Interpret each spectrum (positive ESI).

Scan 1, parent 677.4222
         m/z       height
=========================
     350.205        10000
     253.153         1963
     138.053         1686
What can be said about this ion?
Best ion formula, uncertain: C32H58N6NaO8+. Eluted at 102 s.

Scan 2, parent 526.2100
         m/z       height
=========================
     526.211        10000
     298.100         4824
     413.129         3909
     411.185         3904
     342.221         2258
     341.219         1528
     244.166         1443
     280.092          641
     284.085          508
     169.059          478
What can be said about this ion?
Ion C20H33N5NaO10+, likely [M+Na]+ of C20H33N5O10; structure open. Eluted at 86 s.

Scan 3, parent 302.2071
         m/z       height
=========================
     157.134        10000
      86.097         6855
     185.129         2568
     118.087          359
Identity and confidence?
[M+H]+ of C14H27N3O4; a weak lead is Ala-Ile-Val, CCC(C)C(NC(=O)C(C)N)C(=O)NC(C(=O)O)C(C)C or something close to it. Eluted at 105 s.
Candidates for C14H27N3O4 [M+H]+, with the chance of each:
  Ala-Ile-Val, CCC(C)C(NC(=O)C(C)N)C(=O)NC(C(=O)O)C(C)C (0.59)
  Ala-Leu-Val, CC(C)CC(NC(=O)C(C)N)C(=O)NC(C(=O)O)C(C)C (0.06)
  other (0.35)

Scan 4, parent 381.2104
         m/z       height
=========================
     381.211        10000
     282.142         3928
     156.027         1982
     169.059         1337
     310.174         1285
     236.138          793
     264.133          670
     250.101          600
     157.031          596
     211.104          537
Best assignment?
Best ion formula, uncertain: C16H30N4NaO5+. Eluted at 97 s.
Candidates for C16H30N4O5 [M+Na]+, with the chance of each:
  Gln-Ile-Val, CCC(C)C(NC(=O)C(N)CCC(N)=O)C(=O)NC(C(=O)O)C(C)C (0.06)
  CC(C)CC(N)C(=O)NC(C)C(=O)NCC(=O)NC(C(=O)O)C(C)C (0.05)
  other (0.89)

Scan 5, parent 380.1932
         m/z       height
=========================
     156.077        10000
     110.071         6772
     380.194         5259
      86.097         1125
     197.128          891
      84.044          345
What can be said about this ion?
Best ion formula, uncertain: C17H26N5O5+. Eluted at 49 s.

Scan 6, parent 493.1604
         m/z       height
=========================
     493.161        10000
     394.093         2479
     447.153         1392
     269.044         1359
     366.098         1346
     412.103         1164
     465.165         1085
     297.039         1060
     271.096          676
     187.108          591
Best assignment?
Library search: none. Candidate ion formulas, none certain: C26H25N2O8+, score 0.88. Mass differences fit CO to 465.165. Eluted at 104 s.

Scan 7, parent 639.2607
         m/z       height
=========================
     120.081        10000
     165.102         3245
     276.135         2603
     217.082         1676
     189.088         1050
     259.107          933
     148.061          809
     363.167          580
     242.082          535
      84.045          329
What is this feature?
[M+H]+ of C27H38N6O12; a weak lead is NC(=O)CCC(NC(=O)C(N)Cc1ccccc1)C(=O)NC(CO)C(=O)NC(CCC(=O)O)C(=O)NC(CCC(=O)O)C(=O)O or something close to it. Likely class: Carboxylic acids and derivatives. Eluted at 51 s.
Candidates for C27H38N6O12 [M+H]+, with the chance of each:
  NC(=O)CCC(NC(=O)C(N)Cc1ccccc1)C(=O)NC(CO)C(=O)NC(CCC(=O)O)C(=O)NC(CCC(=O)O)C(=O)O (0.69)
  other (0.31)

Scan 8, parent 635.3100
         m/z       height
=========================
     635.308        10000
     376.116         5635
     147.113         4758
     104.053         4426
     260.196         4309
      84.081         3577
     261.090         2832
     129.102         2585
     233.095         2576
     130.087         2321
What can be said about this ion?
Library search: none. No confident formula. By mass alone: 147.113 C6H15N2O2+, 130.087 C6H12NO2+, 129.102 C6H13N2O+, 84.081 C5H10N+. Eluted at 61 s.

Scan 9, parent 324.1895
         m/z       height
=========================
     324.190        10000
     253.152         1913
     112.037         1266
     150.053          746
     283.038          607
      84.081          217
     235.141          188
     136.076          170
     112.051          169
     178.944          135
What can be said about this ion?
Ion C14H27N3NaO4+, likely [M+Na]+ of C14H27N3O4; structure open. Another ion of the same compound would help confirm this. Eluted at 53 s.

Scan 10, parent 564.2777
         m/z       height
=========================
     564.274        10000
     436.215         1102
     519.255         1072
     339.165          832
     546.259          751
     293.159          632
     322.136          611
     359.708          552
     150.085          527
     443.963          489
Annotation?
Ion C23H39N7NaO8+, likely [M+Na]+ of C23H39N7O8; structure open. This scan alone may not settle the call. Eluted at 96 s.

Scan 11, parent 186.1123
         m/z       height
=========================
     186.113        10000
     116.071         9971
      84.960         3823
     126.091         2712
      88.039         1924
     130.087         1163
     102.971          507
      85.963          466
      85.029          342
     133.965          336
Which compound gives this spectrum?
Best ion formula, uncertain: C9H16NO3+. Eluted at 66 s.

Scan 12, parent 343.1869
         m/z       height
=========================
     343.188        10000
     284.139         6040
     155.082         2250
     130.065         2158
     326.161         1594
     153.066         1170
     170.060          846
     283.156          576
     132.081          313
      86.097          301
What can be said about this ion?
[M+H]+ of C17H22N6O2; a weak lead is NC(N)=NCCCC1NC(=O)C(Cc2c[nH]c3ccccc23)NC1=O or something close to it. Eluted at 78 s.
Candidates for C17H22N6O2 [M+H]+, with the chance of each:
  NC(N)=NCCCC1NC(=O)C(Cc2c[nH]c3ccccc23)NC1=O (0.56)
  other (0.44)

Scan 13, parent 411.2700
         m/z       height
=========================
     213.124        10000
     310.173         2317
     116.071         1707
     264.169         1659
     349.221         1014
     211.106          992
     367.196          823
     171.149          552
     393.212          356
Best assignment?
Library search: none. Candidate ion formulas, none certain: C18H39N2O8+, score 0.27. By mass alone: 171.149 C9H19N2O+, 116.071 C5H10NO2+. Eluted at 94 s.

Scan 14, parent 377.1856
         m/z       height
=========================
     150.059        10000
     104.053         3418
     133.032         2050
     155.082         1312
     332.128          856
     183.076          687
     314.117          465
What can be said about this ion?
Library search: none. Candidate ion formulas, none certain: C15H29N4O5S+, score 0.33. By mass alone: 155.082 C7H11N2O2+. Eluted at 81 s.

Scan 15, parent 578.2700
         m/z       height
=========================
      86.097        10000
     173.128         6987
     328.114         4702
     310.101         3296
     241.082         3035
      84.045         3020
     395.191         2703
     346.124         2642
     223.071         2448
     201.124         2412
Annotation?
Ion C23H40N5O12+, likely [M+H]+ of C23H39N5O12; structure open. Eluted at 65 s.
Candidates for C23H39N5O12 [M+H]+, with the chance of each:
  CCC(C)C(NC(=O)C(CO)NC(=O)C(CCC(=O)O)NC(=O)C(N)CCC(=O)O)C(=O)NC(C(=O)O)C(C)O (in silico) (0.10)
  other (0.90)

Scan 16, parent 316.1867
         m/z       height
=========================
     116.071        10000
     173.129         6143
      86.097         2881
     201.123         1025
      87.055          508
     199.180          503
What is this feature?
[M+H]+ of C14H25N3O5; a weak lead is Val-Thr-Pro, CC(C)C(N)C(=O)NC(C(=O)N1CCCC1C(=O)O)C(C)O or something close to it. Likely class: Carboxylic acids and derivatives. Eluted at 95 s.
Candidates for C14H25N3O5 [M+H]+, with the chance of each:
  Thr-Val-Pro, CC(C)C(NC(=O)C(N)C(C)O)C(=O)N1CCCC1C(=O)O (0.29)
  Val-Thr-Pro, CC(C)C(N)C(=O)NC(C(=O)N1CCCC1C(=O)O)C(C)O (0.05)
  Leu-Ser-Pro, CC(C)CC(N)C(=O)NC(CO)C(=O)N1CCCC1C(=O)O (0.04)
  Ser-Leu-Pro, CC(C)CC(NC(=O)C(N)CO)C(=O)N1CCCC1C(=O)O (0.04)
  other (0.58)

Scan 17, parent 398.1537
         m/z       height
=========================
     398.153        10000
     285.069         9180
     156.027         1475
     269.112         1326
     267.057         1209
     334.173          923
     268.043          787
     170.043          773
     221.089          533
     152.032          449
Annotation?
[M+Na]+ of C15H25N3O8; a weak lead is Asp-Ile-Glu, CCC(C)C(NC(=O)C(N)CC(=O)O)C(=O)NC(CCC(=O)O)C(=O)O or something close to it. Eluted at 64 s.

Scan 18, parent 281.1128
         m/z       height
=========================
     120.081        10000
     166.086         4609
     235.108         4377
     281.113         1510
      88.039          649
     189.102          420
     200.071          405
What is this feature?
Tentatively beta-aspartyl-phenylalanine, NC(CC(=O)NC(Cc1ccccc1)C(=O)O)C(=O)O (C13H16N2O5, [M+H]+). Eluted at 76 s.
Candidates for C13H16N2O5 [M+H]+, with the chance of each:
  beta-aspartyl-phenylalanine, NC(CC(=O)NC(Cc1ccccc1)C(=O)O)C(=O)O (0.60)
  Asp-Phe, NC(CC(=O)O)C(=O)NC(Cc1ccccc1)C(=O)O (0.05)
  other (0.35)

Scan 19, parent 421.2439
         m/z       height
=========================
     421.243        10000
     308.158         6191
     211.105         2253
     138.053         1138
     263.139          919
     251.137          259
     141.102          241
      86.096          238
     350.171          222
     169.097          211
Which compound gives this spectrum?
Composition C21H33N4O5+; not identified further. May be an in-source fragment. Eluted at 125 s.

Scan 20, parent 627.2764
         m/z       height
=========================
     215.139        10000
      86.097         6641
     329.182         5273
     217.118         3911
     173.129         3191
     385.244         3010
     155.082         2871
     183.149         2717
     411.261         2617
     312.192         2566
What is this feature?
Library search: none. No confident formula. By mass alone: 173.129 C8H17N2O2+, 155.082 C7H11N2O2+, 86.097 C5H12N+. Eluted at 117 s.

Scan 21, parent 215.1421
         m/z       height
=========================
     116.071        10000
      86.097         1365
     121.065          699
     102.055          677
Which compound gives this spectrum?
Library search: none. No confident formula. By mass alone: 121.065 C8H9O+. Eluted at 34 s.

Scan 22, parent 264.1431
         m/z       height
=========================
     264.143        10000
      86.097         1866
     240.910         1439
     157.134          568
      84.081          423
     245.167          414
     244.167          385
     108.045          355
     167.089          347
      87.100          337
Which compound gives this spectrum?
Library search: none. No confident formula. By mass alone: 108.045 C6H6NO+, 86.097 C5H12N+, 84.081 C5H10N+. Eluted at 90 s.

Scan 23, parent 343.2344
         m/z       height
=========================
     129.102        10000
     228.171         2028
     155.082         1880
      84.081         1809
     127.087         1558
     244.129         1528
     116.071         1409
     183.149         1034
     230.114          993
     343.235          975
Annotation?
[M+H]+ of C16H30N4O4; a weak lead is Lys-Val-Pro, CC(C)C(NC(=O)C(N)CCCCN)C(=O)N1CCCC1C(=O)O or something close to it. Likely class: Carboxylic acids and derivatives. Eluted at 33 s.
Candidates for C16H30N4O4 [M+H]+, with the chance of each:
  Lys-Val-Pro, CC(C)C(NC(=O)C(N)CCCCN)C(=O)N1CCCC1C(=O)O (0.67)
  other (0.33)

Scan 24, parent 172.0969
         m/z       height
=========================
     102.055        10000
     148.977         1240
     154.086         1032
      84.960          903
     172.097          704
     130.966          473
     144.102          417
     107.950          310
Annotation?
Ion C8H14NO3+, likely [M+H]+ of C8H13NO3; structure open. Likely class: Carboxylic acids and derivatives. Eluted at 48 s.
Candidates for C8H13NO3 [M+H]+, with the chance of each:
  C4-homoserine lactone, CCCC(=O)NC1CCOC1=O (0.27)
  other (0.73)

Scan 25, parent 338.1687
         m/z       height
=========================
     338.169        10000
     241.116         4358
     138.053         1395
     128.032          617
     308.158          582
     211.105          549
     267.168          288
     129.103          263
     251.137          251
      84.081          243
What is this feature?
[M+Na]+ of C14H25N3O5; a weak lead is Ser-Leu-Pro, CC(C)CC(NC(=O)C(N)CO)C(=O)N1CCCC1C(=O)O or something close to it. Eluted at 95 s.
Candidates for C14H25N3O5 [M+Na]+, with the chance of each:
  Ser-Ile-Pro, CCC(C)C(NC(=O)C(N)CO)C(=O)N1CCCC1C(=O)O (0.09)
  Ser-Leu-Pro, CC(C)CC(NC(=O)C(N)CO)C(=O)N1CCCC1C(=O)O (0.04)
  other (0.87)

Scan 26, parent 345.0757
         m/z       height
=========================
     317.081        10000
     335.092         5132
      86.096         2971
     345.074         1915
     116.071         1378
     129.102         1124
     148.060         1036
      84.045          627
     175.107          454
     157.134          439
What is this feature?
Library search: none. No confident formula. Mass differences fit CO to 317.081. By mass alone: 148.060 C5H10NO4+, 129.102 C6H13N2O+, 116.071 C5H10NO2+, 86.096 C5H12N+, 84.045 C4H6NO+. Eluted at 96 s.

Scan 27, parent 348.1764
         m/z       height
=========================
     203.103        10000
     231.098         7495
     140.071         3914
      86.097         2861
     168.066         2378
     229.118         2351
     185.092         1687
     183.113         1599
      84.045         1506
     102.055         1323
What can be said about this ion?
Ion C14H26N3O7+, likely [M+H]+ of C14H25N3O7; structure open. Eluted at 33 s.
Candidates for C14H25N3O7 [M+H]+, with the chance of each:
  Thr-Glu-Val, CC(C)C(NC(=O)C(CCC(=O)O)NC(=O)C(N)C(C)O)C(=O)O (0.16)
  Ile-Asp-Thr, CCC(C)C(N)C(=O)NC(CC(=O)O)C(=O)NC(C(=O)O)C(C)O (0.03)
  other (0.81)

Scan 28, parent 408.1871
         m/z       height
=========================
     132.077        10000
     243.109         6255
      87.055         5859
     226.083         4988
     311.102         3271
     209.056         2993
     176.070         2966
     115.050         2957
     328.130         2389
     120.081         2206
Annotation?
[M+H]+ of C18H25N5O6; probably Asn-Gln-Phe, NC(=O)CCC(NC(=O)C(N)CC(N)=O)C(=O)NC(Cc1ccccc1)C(=O)O or a near isomer. Eluted at 76 s.
Candidates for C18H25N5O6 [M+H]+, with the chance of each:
  Asn-Gln-Phe, NC(=O)CCC(NC(=O)C(N)CC(N)=O)C(=O)NC(Cc1ccccc1)C(=O)O (0.74)
  other (0.26)

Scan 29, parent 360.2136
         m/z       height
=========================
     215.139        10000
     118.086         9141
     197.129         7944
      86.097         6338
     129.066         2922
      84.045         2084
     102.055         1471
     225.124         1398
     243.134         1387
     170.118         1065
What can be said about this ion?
[M+H]+ of C16H29N3O6; a weak lead is Glu-Ile-Val, CCC(C)C(NC(=O)C(N)CCC(=O)O)C(=O)NC(C(=O)O)C(C)C or something close to it. Eluted at 103 s.
Candidates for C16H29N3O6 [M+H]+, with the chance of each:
  Glu-Ile-Val, CCC(C)C(NC(=O)C(N)CCC(=O)O)C(=O)NC(C(=O)O)C(C)C (0.34)
  Glu-Leu-Val, CC(C)CC(NC(=O)C(N)CCC(=O)O)C(=O)NC(C(=O)O)C(C)C (0.09)
  other (0.57)

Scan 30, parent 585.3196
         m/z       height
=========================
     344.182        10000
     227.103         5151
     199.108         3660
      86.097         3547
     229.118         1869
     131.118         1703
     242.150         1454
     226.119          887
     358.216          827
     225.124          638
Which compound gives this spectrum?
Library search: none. No confident formula. By mass alone: 131.118 C6H15N2O+, 86.097 C5H12N+. Eluted at 120 s.

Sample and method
Organisms in the study include: Pseudomonas, Bacillus
MS platform: Q Exactive
Time: 24 hours
Strain: 1606
Medium: LB
Data set: Pseud Bac timecourse
